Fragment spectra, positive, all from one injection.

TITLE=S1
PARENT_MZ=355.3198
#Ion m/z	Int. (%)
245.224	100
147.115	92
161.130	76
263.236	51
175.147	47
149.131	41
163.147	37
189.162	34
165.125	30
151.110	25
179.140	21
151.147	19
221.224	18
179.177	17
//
Best ion formula, uncertain: C22H43O3+. This scan alone may not settle the call. Some main peaks are unassigned, so the spectrum may be mixed. tR 302 s.

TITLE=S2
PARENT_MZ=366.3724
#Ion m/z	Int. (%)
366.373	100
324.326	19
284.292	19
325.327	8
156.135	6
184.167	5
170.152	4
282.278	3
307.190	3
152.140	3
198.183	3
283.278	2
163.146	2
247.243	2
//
Best ion formula, uncertain: C24H48NO+. This scan alone may not settle the call. tR 378 s.

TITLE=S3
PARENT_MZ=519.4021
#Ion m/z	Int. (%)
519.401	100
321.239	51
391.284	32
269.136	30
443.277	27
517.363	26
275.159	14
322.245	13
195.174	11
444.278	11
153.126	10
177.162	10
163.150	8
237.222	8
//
Best ion formula, uncertain: C32H55O5+. This scan alone may not settle the call. tR 330 s.

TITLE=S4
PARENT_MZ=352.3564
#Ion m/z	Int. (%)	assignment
352.357	100	C23H46NO+ precursor
310.309	15	C20H40NO+
156.136	6
292.300	5	C20H38N+
350.340	5
311.312	5
184.168	3
170.154	3	C10H20NO+
198.184	2	C12H24NO+
313.312	2
212.200	2	C13H26NO+
312.324	2	C20H42NO+
293.298	1
331.321	1
//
[M+H]+ of C23H45NO; a weak lead is amylamine-C18:1, CCCCCCCCC=CCCCCCCCC(=O)NCCCCC or something close to it. Confidence 0.53. tR 358 s.

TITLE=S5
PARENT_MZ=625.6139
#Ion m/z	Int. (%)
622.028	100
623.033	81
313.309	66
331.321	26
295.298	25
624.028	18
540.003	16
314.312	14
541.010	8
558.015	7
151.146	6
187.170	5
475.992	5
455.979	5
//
Ion formula C40H81O4+; adduct and structure open. Some main peaks are unassigned, so the spectrum may be mixed. tR 361 s.

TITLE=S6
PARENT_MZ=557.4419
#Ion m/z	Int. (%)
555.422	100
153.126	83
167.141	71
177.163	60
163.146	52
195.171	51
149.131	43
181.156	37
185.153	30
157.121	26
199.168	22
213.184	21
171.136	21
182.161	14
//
Best ion formula, uncertain: C32H61O7+. Some main peaks are unassigned, so the spectrum may be mixed. tR 361 s.

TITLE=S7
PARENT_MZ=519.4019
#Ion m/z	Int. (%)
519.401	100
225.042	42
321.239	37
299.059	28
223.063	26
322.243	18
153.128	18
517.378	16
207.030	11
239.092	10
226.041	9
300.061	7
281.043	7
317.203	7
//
Best ion formula, uncertain: C32H55O5+. This scan alone may not settle the call. Some main peaks are unassigned, so the spectrum may be mixed. tR 340 s.

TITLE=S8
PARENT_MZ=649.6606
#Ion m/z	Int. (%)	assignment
312.326	100	C20H42NO+
338.342	28	C22H44NO+
313.329	24
321.315	7	C22H41O+
339.345	7
303.304	4
314.331	3
149.131	2
170.152	1
397.306	1
240.232	1
322.318	1
156.136	1
198.185	1
//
Best ion formula, uncertain: C42H85N2O2+. Confidence 0.62. tR 338 s.

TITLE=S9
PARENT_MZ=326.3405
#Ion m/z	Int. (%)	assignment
326.341	100	C21H44NO+ precursor
256.262	40	C16H34NO+
257.265	10
158.153	3	C9H20NO+
284.296	2
324.325	2
172.167	1
186.187	1
//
Best ion formula, uncertain: C21H44NO+. This scan alone may not settle the call. Confidence 0.67. tR 332 s.

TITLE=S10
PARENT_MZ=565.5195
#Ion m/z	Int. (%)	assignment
265.251	100	C18H33O+
247.241	62	C18H31+
149.131	37	C11H17+
266.254	25
163.147	25	C12H19+
153.125	21
177.162	16
283.262	15	C18H35O2+
195.171	13
529.496	13	C36H65O2+
167.141	10
191.178	10
248.246	10
181.157	9	C12H21O+
//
Best ion formula, uncertain: C36H69O4+. This spectrum alone may not be enough to confirm it. Confidence 0.69. tR 300 s.

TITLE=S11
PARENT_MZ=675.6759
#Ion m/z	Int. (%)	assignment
338.341	100	C22H44NO+
339.344	25
355.262	25
365.301	25
303.303	24	C22H39+
321.314	24	C22H41O+
361.326	19
360.323	11
623.503	10
170.154	9	C10H20NO+
356.268	7
366.304	6
337.250	6
340.348	5
//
Likely the lipid FA 22:1 amide (C22H43NO, [2M+H]+). Another ion of the same compound would help confirm this. Confidence 0.79. tR 344 s.

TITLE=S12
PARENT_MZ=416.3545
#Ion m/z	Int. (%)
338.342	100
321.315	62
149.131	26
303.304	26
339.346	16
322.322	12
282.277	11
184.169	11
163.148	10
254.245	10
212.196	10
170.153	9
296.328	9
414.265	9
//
Small ions: 163.148 C12H19+. Formula candidates: C27H46NO2+, score 0.48. tR 338 s.

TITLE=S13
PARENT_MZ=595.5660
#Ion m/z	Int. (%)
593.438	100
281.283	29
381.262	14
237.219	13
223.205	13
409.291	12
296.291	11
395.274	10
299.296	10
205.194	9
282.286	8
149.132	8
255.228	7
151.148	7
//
Best ion formula, uncertain: C38H75O4+. Some main peaks are unassigned, so the spectrum may be mixed. tR 367 s.

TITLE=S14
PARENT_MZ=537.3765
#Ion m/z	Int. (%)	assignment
537.376	100	C29H54NaO7+ precursor
269.135	53	C12H22NaO5+
405.297	10	C23H42NaO4+
155.066	7
270.137	7
406.300	5
256.263	5
423.314	5
535.397	5
377.269	4
534.384	4
535.250	3
349.236	3	C19H34NaO4+
195.098	3	C9H16NaO3+
//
Best ion formula, uncertain: C29H54NaO7+. This scan alone may not settle the call. Confidence 0.73. tR 328 s.

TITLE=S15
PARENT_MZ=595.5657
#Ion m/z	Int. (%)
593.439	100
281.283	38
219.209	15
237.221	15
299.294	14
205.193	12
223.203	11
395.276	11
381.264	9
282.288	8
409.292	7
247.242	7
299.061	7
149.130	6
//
Best ion formula, uncertain: C38H75O4+. tR 372 s.

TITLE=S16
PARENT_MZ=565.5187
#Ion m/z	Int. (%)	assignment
265.252	100	C18H33O+
247.241	56	C18H31+
177.162	28
149.131	25
266.255	22
153.126	21
191.178	13
248.246	11
181.155	11
167.143	11	C11H19O+
529.498	11	C36H65O2+
151.146	10
163.145	10
283.262	8	C18H35O2+
//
Best ion formula, uncertain: C36H69O4+. This spectrum alone may not be enough to confirm it. Confidence 0.77. tR 294 s.

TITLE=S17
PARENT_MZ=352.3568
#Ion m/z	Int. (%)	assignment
312.325	100	C20H42NO+
352.358	38	C23H46NO+ precursor
313.329	20
170.152	7
156.136	6
184.168	6
198.184	4	C12H24NO+
212.198	3
282.280	3
226.212	2
314.333	2
254.245	2
240.231	1
200.200	1
//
Best ion formula, uncertain: C23H46NO+. This scan alone may not settle the call. Confidence 0.75. tR 336 s.

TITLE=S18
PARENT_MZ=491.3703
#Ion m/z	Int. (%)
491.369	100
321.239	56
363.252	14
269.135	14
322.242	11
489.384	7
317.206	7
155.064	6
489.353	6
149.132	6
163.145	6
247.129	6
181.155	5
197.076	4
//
Small ions: 149.132 C11H17+. Formula candidates: C25H51N2O7+, score 0.10. tR 293 s.

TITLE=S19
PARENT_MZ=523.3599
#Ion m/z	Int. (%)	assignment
523.361	100	C28H52NaO7+ precursor
269.135	28	C12H22NaO5+
353.229	13	C18H34NaO5+
463.303	12	C25H44NaO6+
367.248	9	C21H35O5+
339.216	7	C19H31O5+
391.282	7	C22H40NaO4+
325.197	6	C16H30NaO5+
381.264	6	C22H37O5+
270.135	4
155.066	4
349.236	4	C19H34NaO4+
335.219	4	C18H32NaO4+
521.384	4
//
Best ion formula, uncertain: C28H52NaO7+. Confidence 0.51. tR 297 s.

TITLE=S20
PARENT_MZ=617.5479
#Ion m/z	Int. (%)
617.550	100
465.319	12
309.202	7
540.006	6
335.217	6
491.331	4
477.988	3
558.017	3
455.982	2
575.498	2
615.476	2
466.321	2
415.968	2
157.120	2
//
Ion formula C38H74NaO4+; adduct and structure open. Another ion of the same compound would help confirm this. tR 379 s.

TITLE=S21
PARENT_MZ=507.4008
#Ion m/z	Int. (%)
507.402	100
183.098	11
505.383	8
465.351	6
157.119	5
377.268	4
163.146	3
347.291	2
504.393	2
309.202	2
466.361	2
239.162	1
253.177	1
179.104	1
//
Best ion formula, uncertain: C29H56NaO5+. Another ion of the same compound would help confirm this. tR 378 s.

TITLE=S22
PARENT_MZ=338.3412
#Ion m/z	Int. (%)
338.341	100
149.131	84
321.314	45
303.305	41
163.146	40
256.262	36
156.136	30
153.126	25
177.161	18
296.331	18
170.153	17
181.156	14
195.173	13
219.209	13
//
Ion formula C22H44NO+; adduct and structure open. This scan alone may not settle the call. tR 336 s.

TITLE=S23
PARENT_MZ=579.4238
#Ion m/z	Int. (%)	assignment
579.424	100	C32H60NaO7+ precursor
367.245	10	C19H36NaO5+
409.292	8	C22H42NaO5+
395.277	8
423.311	7	C25H43O5+
437.322	7	C24H46NaO5+
381.258	6
325.199	5
349.234	4	C19H34NaO4+
339.324	4	C22H43O2+
419.314	4	C24H44NaO4+
363.250	3	C20H36NaO4+
438.325	3
577.410	3
//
Best ion formula, uncertain: C32H60NaO7+. Another ion of the same compound would help confirm this. Confidence 0.70. tR 362 s.

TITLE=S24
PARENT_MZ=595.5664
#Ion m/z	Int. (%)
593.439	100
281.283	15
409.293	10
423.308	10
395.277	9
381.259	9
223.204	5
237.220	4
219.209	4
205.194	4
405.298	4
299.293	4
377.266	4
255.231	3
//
Best ion formula, uncertain: C38H75O4+. Some main peaks are unassigned, so the spectrum may be mixed. tR 374 s.

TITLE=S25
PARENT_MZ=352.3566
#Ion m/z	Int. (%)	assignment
312.325	100	C20H42NO+
352.357	33	C23H46NO+ precursor
313.328	19
184.168	8
156.136	6
170.153	5	C10H20NO+
198.183	5
212.201	3
226.214	2
282.276	2
314.332	2
268.266	2
171.159	1
240.228	1
//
Best ion formula, uncertain: C23H46NO+. This scan alone may not settle the call. Confidence 0.75. tR 339 s.

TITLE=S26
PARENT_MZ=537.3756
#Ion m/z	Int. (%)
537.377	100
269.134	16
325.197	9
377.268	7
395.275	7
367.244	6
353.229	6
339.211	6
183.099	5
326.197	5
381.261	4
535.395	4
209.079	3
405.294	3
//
Best ion formula, uncertain: C29H54NaO7+. This scan alone may not settle the call. tR 316 s.

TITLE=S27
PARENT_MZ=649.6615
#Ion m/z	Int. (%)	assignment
312.326	100	C20H42NO+
313.329	25
338.341	25	C22H44NO+
321.314	7	C22H41O+
339.344	7
303.304	6	C22H39+
153.127	2
322.321	2
149.130	2
163.147	2
314.331	1
156.136	1
268.260	1
212.201	1
//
Best ion formula, uncertain: C42H85N2O2+. Class: Fatty Acyls. Confidence 0.71. tR 341 s.

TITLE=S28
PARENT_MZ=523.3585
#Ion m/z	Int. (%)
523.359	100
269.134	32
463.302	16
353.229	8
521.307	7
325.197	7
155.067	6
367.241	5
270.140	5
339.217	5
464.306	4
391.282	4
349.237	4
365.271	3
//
Best ion formula, uncertain: C28H52NaO7+. tR 294 s.

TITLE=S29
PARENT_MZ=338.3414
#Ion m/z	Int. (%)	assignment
338.341	100	C22H44NO+ precursor
149.131	84
303.305	49	C22H39+
163.147	49
321.315	46	C22H41O+
296.331	34	C20H42N+
153.126	32	C10H17O+
177.163	27	C13H21+
156.137	25	C9H18NO+
170.153	21
184.169	18	C11H22NO+
167.142	15	C11H19O+
191.178	15
322.318	14
//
Ion formula C22H44NO+; adduct and structure open. This scan alone may not settle the call. Confidence 0.98. tR 348 s.

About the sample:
Mass spectrometer: maXis
Study design: Synthetic mixtures of acyl esters were made by esterification with fatty acids of different chain lengths and analysed by LC-MS/MS to create reference MS/MS spectra. These spectra support reverse metabolomics searches of public data. No biological comparison is designed.
Preparation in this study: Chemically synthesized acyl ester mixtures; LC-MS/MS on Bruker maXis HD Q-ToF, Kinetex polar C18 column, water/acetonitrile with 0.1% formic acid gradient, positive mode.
Method: LC-MS/MS, maXis Q-ToF, positive mode
Material: synthetic acyl ester mixture with fatty acid C20:0
Run type: standard
Dataset: Synthetic mixtures of acyl esters
MassIVE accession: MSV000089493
